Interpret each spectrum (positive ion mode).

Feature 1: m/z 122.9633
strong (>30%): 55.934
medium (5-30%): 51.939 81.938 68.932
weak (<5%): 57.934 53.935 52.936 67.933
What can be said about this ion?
Likely inorganic or metal-containing ion. A better scan would help confirm this. Elutes at 0.1 min.

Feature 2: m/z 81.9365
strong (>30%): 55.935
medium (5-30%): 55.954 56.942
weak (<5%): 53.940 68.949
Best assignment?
Likely inorganic or metal-containing ion. Elutes at 0.2 min.

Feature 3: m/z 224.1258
strong (>30%): 51.022 [C4H3+] 77.037 [C6H5+] 65.036 58.066 [C3H8N+] 91.054 [C7H7+]
medium (5-30%): 78.046 55.018 [C3H3O+] 51.942 55.055 [C4H7+] 102.042 115.052 [C9H7+] 55.932
Which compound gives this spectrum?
Composition C12H18NO3+; not identified further. A better scan would help confirm this. Elutes at 0.3 min.

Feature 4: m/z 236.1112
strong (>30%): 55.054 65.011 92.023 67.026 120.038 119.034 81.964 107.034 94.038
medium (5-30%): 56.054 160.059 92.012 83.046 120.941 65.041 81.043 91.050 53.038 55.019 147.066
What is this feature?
By mass alone: 55.054 C4H7+, 55.019 C3H3O+. Formula: undetermined. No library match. Elutes at 0.4 min.

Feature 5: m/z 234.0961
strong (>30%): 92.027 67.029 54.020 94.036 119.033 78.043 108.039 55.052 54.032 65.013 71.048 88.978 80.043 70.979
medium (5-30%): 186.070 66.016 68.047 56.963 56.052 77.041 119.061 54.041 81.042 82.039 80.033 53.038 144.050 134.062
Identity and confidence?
Composition C10H12N5O2+; not identified further. A better scan would help confirm this. Elutes at 0.4 min.

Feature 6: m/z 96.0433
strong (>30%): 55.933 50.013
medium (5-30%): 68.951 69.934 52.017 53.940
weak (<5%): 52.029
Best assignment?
Composition C5H6NO+; not identified further. A better scan would help confirm this. Some main peaks are unassigned, so the spectrum may be mixed. Elutes at 0.4 min.

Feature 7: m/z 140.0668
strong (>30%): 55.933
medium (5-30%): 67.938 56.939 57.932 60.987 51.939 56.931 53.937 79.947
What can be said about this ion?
Likely inorganic or metal-containing ion. Elutes at 0.5 min.

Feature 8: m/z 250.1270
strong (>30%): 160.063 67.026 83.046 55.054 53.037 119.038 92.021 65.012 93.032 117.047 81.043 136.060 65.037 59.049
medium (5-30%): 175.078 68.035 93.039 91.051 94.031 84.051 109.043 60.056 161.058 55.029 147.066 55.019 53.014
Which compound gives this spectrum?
By mass alone: 59.049 C3H7O+, 55.054 C4H7+, 55.029 C2H3N2+, 55.019 C3H3O+, 53.014 C2HN2+. Formula: undetermined. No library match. Elutes at 0.5 min.

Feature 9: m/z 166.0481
strong (>30%): 51.021 [C4H3+] 53.037 [C4H5+] 65.037 [C5H5+] 80.048 [C5H6N+]
medium (5-30%): 55.932 53.003 [C3HO+] 62.016 67.042 52.018 [C3H2N+] 52.026 60.985 62.980 77.038 [C6H5+] 50.014 64.029 123.912 53.012 53.997 [C2NO+] 67.016 [C4H3O+] 53.937 108.044 [C6H6NO+]
weak (<5%): 54.950
Annotation?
Tentative composition C8H8NO3+. A better scan would help confirm this. Elutes at 0.6 min.
Ranked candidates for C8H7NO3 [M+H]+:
4-Pyridoxolactone, Cc1ncc2c(c1O)C(=O)OC2: 0.12
5-amino-4-hydroxy-3H-2-benzofuran-1-one, Nc1ccc2c(c1O)COC2=O: 0.04
none of these: 0.84

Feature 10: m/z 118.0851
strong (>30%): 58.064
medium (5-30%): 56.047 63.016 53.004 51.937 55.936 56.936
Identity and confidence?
Composition C5H12NO2+; not identified further. A better scan would help confirm this. Some main peaks are unassigned, so the spectrum may be mixed. Elutes at 0.6 min.

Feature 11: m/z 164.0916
strong (>30%): 66.021 80.048 [C5H6N+] 67.028 [C3H3N2+] 52.017 [C3H2N+] 79.027 54.019 53.012 [C2HN2+] 60.985 50.015 65.013 [C3HN2+] 54.010 75.008 81.031
medium (5-30%): 96.055 [C4H6N3+] 93.030 121.046 63.023 68.035 53.001 78.037 55.027 51.023 [C4H3+] 121.057 77.013 [C4HN2+] 74.012 120.048 56.941 65.035
Annotation?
Tentatively 6-dimethylaminopurine, CN(C)c1ncnc2nc[nH]c12 (C7H9N5, [M+H]+). A better scan would help confirm this. Elutes at 0.6 min.
Ranked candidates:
6-dimethylaminopurine, CN(C)c1ncnc2nc[nH]c12 as [M+H]+: 0.51
3,9-dimethyladenine, Cn1cnc2c(N)nc[n+](C)c21 as [M]+: 0.03
none of these: 0.46

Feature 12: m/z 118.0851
strong (>30%): 58.063 [C3H8N+]
medium (5-30%): 62.018 60.987
weak (<5%): 58.549
Identity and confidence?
Composition C5H12NO2+; not identified further. Elutes at 0.6 min.

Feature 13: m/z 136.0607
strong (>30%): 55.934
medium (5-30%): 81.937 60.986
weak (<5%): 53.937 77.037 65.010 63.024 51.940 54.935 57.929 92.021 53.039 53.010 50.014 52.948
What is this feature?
Tentative composition C5H6N5+. Some main peaks are unassigned, so the spectrum may be mixed. Elutes at 0.7 min.

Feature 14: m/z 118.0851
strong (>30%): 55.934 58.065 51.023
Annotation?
Tentative composition C5H12NO2+. Some main peaks are unassigned, so the spectrum may be mixed. Elutes at 0.8 min.

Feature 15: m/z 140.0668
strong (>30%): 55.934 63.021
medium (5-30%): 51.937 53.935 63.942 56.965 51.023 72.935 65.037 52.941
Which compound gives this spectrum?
Composition C5H11NNaO2+; not identified further. This ion alone may not settle the call. Some main peaks are unassigned, so the spectrum may be mixed. Elutes at 0.9 min.

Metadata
Species: Antarctic bacteria
MS platform: Agilent QTOF
Preparation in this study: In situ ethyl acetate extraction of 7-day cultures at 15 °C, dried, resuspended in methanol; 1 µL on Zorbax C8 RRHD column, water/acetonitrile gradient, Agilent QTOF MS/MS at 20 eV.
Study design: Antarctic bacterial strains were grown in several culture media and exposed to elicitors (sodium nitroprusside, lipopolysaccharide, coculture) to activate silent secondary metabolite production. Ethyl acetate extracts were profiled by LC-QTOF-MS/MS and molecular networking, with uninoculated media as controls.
Treatment: lipopolysaccharide (LPS)
Medium: ISP4
Data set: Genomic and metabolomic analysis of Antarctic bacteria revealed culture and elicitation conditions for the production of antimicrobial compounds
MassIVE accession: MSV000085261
